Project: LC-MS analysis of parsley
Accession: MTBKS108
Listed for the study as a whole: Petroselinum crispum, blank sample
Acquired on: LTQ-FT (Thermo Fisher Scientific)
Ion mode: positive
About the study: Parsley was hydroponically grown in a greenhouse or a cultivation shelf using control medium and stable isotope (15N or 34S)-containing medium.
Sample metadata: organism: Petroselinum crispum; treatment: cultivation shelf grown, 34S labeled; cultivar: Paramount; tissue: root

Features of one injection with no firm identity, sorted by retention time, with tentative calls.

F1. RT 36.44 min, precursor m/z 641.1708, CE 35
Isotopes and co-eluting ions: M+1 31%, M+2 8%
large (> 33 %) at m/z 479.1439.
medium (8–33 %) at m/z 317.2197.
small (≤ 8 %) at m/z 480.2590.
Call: Tentative composition C28H33O17+. A better scan would help confirm this.

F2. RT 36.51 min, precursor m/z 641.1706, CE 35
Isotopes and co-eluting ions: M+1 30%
large (> 33 %) at m/z 479.1194 [C22H23O12+].
medium (8–33 %) at m/z 317.1207.
Call: Ion C28H33O17+, likely [M]+ of C28H33O17; structure open.
Possible structures for C28H33O17 [M]+ (probability): Petunidin 3,5-O-diglucoside, COc1cc(-c2[o+]c3cc(O)cc(OC4OC(CO)C(O)C(O)C4O)c3cc2OC2OC(CO)C(O)C(O)C2O)cc(O)c1O: 0.30; COc1cc(-c2[o+]c3cc(OC4OC(CO)C(O)C(O)C4O)cc(O)c3cc2OC2OC(CO)C(O)C(O)C2O)cc(O)c1O: 0.06; something else: 0.64

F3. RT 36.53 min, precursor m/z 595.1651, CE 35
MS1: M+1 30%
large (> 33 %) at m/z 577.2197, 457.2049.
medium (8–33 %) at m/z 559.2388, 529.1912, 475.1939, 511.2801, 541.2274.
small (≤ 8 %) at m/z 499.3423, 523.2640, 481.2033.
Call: Tentative composition C27H31O15+. A better scan would help confirm this. Much of the strong signal is not assigned to this ion.

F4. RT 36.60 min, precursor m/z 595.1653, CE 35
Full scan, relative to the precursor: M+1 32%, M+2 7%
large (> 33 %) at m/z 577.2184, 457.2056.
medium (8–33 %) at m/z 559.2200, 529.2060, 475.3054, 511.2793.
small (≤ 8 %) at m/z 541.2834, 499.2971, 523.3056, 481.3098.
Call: Tentative composition C27H31O15+. A better scan would help confirm this. Much of the strong signal is not assigned to this ion.

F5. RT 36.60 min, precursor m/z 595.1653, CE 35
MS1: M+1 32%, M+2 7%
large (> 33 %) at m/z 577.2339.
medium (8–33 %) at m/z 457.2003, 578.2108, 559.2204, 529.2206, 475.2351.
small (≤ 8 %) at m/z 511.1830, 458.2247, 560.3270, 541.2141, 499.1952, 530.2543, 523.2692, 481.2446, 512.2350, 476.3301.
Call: Tentative composition C27H31O15+. Much of the strong signal is not assigned to this ion.

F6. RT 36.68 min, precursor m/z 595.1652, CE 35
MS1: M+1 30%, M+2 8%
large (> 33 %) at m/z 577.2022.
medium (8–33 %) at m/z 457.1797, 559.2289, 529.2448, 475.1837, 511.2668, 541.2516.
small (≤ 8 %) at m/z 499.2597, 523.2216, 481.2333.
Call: Tentative composition C27H31O15+. Much of the strong signal is not assigned to this ion.

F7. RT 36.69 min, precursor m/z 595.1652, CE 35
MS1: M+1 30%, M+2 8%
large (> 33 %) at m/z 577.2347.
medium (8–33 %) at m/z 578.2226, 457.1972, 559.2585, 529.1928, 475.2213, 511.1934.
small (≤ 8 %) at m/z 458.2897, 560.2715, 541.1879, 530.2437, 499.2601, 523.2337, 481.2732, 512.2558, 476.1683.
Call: Tentative composition C27H31O15+. A better scan would help confirm this. Much of the strong signal is not assigned to this ion.

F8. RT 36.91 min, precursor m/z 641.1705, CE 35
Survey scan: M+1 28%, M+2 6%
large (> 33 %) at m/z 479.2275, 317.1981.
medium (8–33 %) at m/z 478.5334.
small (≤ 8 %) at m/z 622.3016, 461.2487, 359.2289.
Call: Tentative composition C28H33O17+. A better scan would help confirm this. Much of the strong signal is not assigned to this ion.

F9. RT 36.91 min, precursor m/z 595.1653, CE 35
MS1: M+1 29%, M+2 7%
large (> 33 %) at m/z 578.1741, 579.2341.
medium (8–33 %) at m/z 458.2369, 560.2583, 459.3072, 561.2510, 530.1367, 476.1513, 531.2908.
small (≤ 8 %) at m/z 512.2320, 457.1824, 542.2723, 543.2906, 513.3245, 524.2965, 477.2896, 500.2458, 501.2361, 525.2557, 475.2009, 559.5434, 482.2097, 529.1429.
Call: Tentative composition C27H31O15+. Much of the strong signal is not assigned to this ion.

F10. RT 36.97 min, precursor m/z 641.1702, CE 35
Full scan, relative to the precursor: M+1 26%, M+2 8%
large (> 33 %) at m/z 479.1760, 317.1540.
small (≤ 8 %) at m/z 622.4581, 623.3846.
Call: Tentative composition C28H33O17+. A better scan would help confirm this.

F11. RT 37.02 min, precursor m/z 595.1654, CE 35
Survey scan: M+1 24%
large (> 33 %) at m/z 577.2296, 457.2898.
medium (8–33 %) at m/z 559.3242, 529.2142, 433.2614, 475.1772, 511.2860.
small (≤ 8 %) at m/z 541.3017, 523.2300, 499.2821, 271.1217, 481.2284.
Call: Tentative composition C27H31O15+. A better scan would help confirm this. Much of the strong signal is not assigned to this ion.

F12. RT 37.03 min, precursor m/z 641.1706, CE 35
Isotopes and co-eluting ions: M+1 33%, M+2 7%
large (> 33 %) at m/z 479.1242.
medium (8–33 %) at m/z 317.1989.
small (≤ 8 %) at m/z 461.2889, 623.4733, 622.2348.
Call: Tentative composition C28H33O17+.

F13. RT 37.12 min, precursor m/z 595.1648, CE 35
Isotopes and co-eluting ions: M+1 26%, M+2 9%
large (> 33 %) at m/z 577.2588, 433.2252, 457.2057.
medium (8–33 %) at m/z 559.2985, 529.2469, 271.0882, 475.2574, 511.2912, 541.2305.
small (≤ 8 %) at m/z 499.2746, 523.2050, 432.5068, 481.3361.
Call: Tentative composition C27H31O15+. A better scan would help confirm this. Much of the strong signal is not assigned to this ion.

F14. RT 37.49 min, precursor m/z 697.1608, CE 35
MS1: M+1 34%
large (> 33 %) at m/z 287.0702 [C19H11O3+], 449.1395 [C29H21O5+].
medium (8–33 %) at m/z 535.1829 [C26H31O12+].
small (≤ 8 %) at m/z 329.2004, 517.1719 [C26H29O11+], 431.1016.
Call: Ion C30H33O19+, likely [M+H]+ of C30H32O19; structure open. Likely class: Flavonoids. A better scan would help confirm this.

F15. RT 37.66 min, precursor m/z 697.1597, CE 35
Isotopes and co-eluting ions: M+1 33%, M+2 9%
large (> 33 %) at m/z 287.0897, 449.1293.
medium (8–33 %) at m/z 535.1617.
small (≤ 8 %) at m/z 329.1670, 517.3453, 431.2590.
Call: Tentative composition C30H33O19+. A better scan would help confirm this.

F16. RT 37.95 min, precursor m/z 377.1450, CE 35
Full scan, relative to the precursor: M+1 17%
large (> 33 %) at m/z 243.1080 [C9H15N4O4+].
medium (8–33 %) at m/z 359.2543.
Call: [M+H]+ of C17H20N4O6; best candidate, uncertain: Riboflavin, Cc1cc2nc3c(=O)[nH]c(=O)nc-3n(CC(O)C(O)C(O)CO)c2cc1C. A better scan would help confirm this.
Possible structures for C17H20N4O6 [M+H]+ (probability): Riboflavin, Cc1cc2nc3c(=O)[nH]c(=O)nc-3n(CC(O)C(O)C(O)CO)c2cc1C: 0.60; something else: 0.40

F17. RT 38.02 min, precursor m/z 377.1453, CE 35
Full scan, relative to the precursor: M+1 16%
large (> 33 %) at m/z 243.0970 [C10H15N2O5+].
medium (8–33 %) at m/z 359.1945.
Call: Tentative composition C17H21N4O6+. A better scan would help confirm this.
Possible structures for C17H20N4O6 [M+H]+ (probability): Riboflavin, Cc1cc2nc3c(=O)[nH]c(=O)nc-3n(CC(O)C(O)C(O)CO)c2cc1C: 0.21; something else: 0.79

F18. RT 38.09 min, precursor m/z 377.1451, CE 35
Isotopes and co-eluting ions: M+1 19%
large (> 33 %) at m/z 243.0852 [C9H13N3O5+•].
medium (8–33 %) at m/z 359.2054.
Call: [M+H]+ of C17H20N4O6, probably Riboflavin, Cc1cc2nc3c(=O)[nH]c(=O)nc-3n(CC(O)C(O)C(O)CO)c2cc1C.
Possible structures for C17H20N4O6 [M+H]+ (probability): Riboflavin, Cc1cc2nc3c(=O)[nH]c(=O)nc-3n(CC(O)C(O)C(O)CO)c2cc1C: 0.73; something else: 0.27

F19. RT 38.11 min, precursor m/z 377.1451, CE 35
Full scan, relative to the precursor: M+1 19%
large (> 33 %) at m/z 243.0887.
medium (8–33 %) at m/z 244.1079 [C13H14N3O2+], 359.1917.
small (≤ 8 %) at m/z 360.2082.
Call: [M+H]+ of C17H20N4O6; best candidate, uncertain: Riboflavin, Cc1cc2nc3c(=O)[nH]c(=O)nc-3n(CC(O)C(O)C(O)CO)c2cc1C.
Possible structures for C17H20N4O6 [M+H]+ (probability): Riboflavin, Cc1cc2nc3c(=O)[nH]c(=O)nc-3n(CC(O)C(O)C(O)CO)c2cc1C: 0.61; something else: 0.39
